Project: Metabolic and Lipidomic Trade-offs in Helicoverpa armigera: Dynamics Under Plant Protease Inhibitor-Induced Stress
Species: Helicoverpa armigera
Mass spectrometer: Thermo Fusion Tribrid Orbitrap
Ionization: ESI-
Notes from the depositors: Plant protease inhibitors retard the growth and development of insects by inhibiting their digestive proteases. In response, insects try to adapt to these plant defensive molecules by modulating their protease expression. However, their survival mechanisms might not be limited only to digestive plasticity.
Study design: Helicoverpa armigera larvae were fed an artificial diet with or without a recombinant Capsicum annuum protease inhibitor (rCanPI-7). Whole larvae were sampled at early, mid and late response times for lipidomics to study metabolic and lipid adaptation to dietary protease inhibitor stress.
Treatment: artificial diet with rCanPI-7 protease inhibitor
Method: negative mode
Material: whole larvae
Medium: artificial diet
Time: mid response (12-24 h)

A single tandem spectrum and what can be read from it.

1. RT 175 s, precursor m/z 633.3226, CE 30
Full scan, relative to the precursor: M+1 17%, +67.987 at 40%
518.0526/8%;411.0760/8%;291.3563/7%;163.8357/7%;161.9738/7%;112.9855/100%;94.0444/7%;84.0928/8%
Formula candidates: C25H53N4O10S2- 0.16. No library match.
